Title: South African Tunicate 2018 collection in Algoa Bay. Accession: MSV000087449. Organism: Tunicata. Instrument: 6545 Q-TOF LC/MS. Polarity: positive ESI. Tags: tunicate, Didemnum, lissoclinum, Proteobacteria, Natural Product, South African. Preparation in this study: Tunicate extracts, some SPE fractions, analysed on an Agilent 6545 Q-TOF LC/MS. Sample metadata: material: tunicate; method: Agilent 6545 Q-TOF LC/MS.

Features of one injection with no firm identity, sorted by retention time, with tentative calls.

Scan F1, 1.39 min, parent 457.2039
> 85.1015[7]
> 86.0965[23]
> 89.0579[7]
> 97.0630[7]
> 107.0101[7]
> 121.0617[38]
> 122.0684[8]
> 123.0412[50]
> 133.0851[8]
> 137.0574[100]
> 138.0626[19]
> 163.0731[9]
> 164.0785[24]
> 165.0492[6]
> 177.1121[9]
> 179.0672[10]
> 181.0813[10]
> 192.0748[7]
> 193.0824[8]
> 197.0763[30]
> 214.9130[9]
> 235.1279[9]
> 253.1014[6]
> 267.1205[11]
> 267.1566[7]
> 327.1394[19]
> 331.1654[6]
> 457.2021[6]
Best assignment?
Fragments with one fitting formula: 86.0965 C5H12N+, 85.1015 C6H13+. Possible markers: 86.0965 (leucine or isoleucine immonium). No formula scored well. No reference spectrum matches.

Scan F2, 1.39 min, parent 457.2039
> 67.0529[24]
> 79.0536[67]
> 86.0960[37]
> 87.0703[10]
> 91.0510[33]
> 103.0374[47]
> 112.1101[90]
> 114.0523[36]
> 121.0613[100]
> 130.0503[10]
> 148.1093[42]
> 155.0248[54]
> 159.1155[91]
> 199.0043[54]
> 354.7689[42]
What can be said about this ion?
Fragments with one fitting formula: 130.0503 C5H8NO3+, 86.0960 C5H12N+, 79.0536 C6H7+. Possible markers: 86.0960 (leucine or isoleucine immonium). No formula scored well. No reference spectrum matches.

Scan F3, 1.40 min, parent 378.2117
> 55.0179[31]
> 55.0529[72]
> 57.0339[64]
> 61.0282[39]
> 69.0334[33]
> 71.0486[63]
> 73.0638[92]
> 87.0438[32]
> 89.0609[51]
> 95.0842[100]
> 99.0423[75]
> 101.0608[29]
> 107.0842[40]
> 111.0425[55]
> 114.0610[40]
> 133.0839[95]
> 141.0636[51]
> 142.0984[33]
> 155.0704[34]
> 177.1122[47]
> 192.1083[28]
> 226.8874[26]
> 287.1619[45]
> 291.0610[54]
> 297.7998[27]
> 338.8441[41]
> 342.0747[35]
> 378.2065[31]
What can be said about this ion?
Best ion formula, uncertain: C17H32NO8+. This scan alone may not settle the call.

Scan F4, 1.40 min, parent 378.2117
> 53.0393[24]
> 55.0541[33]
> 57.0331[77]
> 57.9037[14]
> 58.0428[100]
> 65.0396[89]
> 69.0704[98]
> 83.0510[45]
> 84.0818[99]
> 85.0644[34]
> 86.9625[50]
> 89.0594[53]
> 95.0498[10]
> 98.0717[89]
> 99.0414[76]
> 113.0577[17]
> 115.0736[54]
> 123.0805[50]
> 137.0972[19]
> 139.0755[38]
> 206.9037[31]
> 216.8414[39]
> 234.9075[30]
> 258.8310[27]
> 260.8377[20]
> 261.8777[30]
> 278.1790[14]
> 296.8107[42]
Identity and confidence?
Best ion formula, uncertain: C17H32NO8+. This scan alone may not settle the call.

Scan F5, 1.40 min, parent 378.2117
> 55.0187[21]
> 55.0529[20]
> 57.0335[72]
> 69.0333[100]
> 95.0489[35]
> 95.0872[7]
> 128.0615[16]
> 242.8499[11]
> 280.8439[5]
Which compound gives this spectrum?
Best ion formula, uncertain: C17H32NO8+.
Annotated peaks: 128.0615 C10H8+•; 95.0489 C6H7O+; 69.0333 C4H5O+; 57.0335 C3H5O+; 55.0187 C3H3O+

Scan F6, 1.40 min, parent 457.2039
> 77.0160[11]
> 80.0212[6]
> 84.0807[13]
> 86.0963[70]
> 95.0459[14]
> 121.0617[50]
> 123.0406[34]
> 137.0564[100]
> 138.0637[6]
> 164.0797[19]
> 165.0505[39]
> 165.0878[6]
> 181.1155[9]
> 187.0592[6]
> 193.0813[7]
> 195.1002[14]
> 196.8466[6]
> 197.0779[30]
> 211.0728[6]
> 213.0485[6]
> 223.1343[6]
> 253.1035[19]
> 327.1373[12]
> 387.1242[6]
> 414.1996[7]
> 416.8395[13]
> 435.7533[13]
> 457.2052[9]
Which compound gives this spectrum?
Fragments with one fitting formula: 86.0963 C5H12N+, 84.0807 C5H10N+. Possible markers: 86.0963 (leucine or isoleucine immonium). No formula scored well. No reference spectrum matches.

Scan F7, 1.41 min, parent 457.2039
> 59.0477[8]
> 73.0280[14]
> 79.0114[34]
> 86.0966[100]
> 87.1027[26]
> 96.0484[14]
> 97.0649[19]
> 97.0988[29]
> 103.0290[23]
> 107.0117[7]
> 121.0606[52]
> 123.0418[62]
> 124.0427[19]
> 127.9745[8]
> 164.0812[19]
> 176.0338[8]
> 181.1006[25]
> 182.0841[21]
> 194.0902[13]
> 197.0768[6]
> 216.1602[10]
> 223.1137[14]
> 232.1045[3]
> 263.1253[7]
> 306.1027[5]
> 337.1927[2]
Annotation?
Fragments with one fitting formula: 97.0649 C6H9O+, 86.0966 C5H12N+, 73.0280 C3H5O2+. Possible markers: 86.0966 (leucine or isoleucine immonium). No formula scored well. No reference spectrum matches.

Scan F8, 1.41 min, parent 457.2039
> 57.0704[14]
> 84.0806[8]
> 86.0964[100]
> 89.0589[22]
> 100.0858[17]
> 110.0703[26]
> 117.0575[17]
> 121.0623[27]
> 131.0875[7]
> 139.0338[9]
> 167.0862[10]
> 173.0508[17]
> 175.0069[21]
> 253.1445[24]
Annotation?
Fragments with one fitting formula: 110.0703 C5H8N3+, 89.0589 C4H9O2+, 86.0964 C5H12N+, 84.0806 C5H10N+, 57.0704 C4H9+. Possible markers: 110.0703 (histidine immonium), 89.0589 (polyethylene glycol unit), 86.0964 (leucine or isoleucine immonium). No formula scored well. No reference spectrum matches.

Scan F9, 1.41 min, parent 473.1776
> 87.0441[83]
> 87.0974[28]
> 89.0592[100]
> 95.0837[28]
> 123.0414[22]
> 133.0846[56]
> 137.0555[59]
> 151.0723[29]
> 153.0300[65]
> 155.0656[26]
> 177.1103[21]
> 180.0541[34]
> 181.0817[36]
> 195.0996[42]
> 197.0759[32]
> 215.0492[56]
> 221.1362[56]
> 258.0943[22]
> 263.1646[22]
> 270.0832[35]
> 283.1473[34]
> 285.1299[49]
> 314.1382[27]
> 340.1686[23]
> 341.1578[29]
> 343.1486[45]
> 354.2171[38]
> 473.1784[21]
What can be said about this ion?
Fragments with one fitting formula: 89.0592 C4H9O2+, 87.0441 C4H7O2+. Possible markers: 89.0592 (polyethylene glycol unit). No formula scored well. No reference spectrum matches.

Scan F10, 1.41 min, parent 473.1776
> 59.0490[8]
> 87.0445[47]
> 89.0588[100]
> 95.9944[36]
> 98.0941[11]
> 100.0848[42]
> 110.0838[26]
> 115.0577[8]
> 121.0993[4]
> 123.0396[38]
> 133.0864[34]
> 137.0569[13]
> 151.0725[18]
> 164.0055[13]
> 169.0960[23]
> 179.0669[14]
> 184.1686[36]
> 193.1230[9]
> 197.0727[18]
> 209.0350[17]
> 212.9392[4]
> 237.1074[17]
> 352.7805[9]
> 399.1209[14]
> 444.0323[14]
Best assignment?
Fragments with one fitting formula: 133.0864 C6H13O3+, 89.0588 C4H9O2+, 87.0445 C4H7O2+, 59.0490 C3H7O+. Possible markers: 133.0864 (polyethylene glycol unit), 89.0588 (polyethylene glycol unit). No formula scored well. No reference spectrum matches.

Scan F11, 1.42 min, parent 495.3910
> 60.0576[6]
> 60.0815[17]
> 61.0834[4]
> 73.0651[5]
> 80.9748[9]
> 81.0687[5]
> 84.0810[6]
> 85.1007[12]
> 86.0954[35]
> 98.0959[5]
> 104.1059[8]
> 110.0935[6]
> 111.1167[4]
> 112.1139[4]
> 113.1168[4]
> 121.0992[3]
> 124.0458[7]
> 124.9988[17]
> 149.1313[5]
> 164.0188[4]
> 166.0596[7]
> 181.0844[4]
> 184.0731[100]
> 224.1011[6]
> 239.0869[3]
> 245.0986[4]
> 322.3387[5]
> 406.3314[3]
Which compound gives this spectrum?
Fragments with one fitting formula: 98.0959 C6H12N+, 85.1007 C6H13+, 84.0810 C5H10N+, 73.0651 C4H9O+, 60.0815 C3H10N+. No formula scored well. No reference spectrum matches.

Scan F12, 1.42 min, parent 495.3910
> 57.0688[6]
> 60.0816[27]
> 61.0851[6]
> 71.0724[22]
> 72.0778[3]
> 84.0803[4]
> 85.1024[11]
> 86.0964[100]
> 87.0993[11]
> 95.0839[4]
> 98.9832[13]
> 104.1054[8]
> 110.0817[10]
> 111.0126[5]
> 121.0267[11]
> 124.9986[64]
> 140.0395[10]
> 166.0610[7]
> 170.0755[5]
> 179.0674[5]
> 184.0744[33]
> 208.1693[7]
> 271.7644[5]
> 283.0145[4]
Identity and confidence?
Fragments with one fitting formula: 86.0964 C5H12N+, 60.0816 C3H10N+. No formula scored well. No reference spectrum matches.

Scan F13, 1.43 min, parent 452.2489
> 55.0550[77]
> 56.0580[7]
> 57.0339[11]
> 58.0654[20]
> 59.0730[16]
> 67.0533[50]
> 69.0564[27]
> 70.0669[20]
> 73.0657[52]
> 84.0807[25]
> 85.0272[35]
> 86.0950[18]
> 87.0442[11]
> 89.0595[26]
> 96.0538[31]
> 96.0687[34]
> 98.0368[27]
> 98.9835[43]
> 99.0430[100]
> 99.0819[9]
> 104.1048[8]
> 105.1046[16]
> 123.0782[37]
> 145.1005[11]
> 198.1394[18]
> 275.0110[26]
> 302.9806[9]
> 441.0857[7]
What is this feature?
Best ion formula, uncertain: C20H38NO10+.
Annotated peaks: 198.1394 C15H18+•; 145.1005 C11H13+; 99.0430 C5H7O2+; 89.0595 C4H9O2+; 87.0442 C4H7O2+; 84.0807 C5H10N+; 73.0657 C4H9O+; 67.0533 C5H7+; 58.0654 C3H8N+; 57.0339 C3H5O+; 55.0550 C4H7+
Ranked candidates: COC1C2COC(O2)C(OC)C1OCCCCOC1C(OC)C2COC(O2)C1OC as [M+NH4]+ (4%); COC1CC(O)C(OC2CC(C)(N)C(OC3OC(C)C(O)C(O)C3O)C(C)O2)C(C)O1 as [M+H]+ (4%); C=CC(=O)OCCOCCOCCOCCOCCOCCOCCOC(=O)C=C as [M+NH4]+ (3%); other (89%)

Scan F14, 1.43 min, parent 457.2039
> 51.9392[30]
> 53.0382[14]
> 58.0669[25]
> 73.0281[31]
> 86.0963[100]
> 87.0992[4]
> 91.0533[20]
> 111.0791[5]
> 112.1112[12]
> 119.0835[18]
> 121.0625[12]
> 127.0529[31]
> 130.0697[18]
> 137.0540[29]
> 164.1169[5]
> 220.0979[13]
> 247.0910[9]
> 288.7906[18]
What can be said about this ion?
Fragments with one fitting formula: 112.1112 C7H14N+, 91.0533 C7H7+, 86.0963 C5H12N+, 73.0281 C3H5O2+, 53.0382 C4H5+. Possible markers: 91.0533 (benzyl or tropylium), 86.0963 (leucine or isoleucine immonium). No formula scored well. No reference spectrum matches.

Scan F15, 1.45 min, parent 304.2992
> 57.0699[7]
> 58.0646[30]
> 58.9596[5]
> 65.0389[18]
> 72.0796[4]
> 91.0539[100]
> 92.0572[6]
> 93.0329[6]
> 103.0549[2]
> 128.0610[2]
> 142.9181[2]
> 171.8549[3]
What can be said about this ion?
Likely Benzododecinium, CCCCCCCCCCCC[N+](C)(C)Cc1ccccc1 or a close isomer (C21H38N, [M]+). Class: Benzene and substituted derivatives.
Annotated peaks: 91.0539 C7H7+; 65.0389 C5H5+; 58.0646 C3H8N+; 57.0699 C4H9+
Ranked candidates for C21H38N [M]+: Benzododecinium, CCCCCCCCCCCC[N+](C)(C)Cc1ccccc1 (89%); other (11%)

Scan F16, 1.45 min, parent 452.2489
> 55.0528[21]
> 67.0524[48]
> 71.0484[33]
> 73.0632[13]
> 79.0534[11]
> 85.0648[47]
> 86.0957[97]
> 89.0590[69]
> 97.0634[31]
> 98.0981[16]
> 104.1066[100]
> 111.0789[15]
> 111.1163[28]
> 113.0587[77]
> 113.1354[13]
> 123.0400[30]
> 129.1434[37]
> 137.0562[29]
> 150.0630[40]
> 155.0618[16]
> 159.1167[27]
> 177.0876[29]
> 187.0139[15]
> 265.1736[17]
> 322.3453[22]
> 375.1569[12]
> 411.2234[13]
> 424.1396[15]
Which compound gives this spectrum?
Fragments with one fitting formula: 159.1167 C12H15+, 111.1163 C8H15+, 104.1066 C5H14NO+, 89.0590 C4H9O2+, 86.0957 C5H12N+, 79.0534 C6H7+. Possible markers: 104.1066 (choline), 89.0590 (polyethylene glycol unit), 86.0957 (leucine or isoleucine immonium). No formula scored well. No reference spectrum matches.

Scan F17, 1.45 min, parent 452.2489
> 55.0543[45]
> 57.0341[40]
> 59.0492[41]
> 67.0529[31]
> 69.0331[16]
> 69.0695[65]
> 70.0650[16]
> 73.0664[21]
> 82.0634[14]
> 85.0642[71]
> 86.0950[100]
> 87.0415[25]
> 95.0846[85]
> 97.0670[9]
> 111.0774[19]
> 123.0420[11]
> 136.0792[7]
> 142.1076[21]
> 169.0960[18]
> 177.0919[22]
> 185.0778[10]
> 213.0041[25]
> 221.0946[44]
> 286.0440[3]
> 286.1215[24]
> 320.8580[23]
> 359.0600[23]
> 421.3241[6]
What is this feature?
Fragments with one fitting formula: 95.0846 C7H11+, 70.0650 C4H8N+, 69.0695 C5H9+, 59.0492 C3H7O+, 57.0341 C3H5O+, 55.0543 C4H7+. Possible markers: 70.0650 (proline immonium). No formula scored well. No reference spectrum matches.

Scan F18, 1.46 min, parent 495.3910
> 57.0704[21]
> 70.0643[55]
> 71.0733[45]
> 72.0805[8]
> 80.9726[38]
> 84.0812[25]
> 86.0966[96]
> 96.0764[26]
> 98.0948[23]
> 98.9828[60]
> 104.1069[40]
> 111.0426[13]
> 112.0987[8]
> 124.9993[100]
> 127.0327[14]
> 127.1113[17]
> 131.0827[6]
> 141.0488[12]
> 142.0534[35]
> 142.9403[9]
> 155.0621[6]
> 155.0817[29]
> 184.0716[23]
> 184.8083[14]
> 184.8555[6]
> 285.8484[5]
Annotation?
Fragments with one fitting formula: 104.1069 C5H14NO+, 86.0966 C5H12N+, 84.0812 C5H10N+, 72.0805 C4H10N+, 70.0643 C4H8N+, 57.0704 C4H9+. Possible markers: 104.1069 (choline), 84.0812 (lysine or pipecolate immonium), 70.0643 (proline immonium). No formula scored well. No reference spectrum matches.

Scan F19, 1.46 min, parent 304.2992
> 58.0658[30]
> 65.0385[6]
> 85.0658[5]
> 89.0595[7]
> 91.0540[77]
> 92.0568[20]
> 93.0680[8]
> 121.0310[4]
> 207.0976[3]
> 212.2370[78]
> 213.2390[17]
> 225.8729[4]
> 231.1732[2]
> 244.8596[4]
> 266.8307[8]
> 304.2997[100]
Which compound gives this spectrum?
Ion formula C21H38N+; adduct and structure open. Class: Benzene and substituted derivatives. This scan alone may not settle the call.
Annotated peaks: 304.2997 C21H38N+ precursor; 212.2370 C14H30N+ (C7H8 lost); 91.0540 C7H7+; 65.0385 C5H5+; 58.0658 C3H8N+
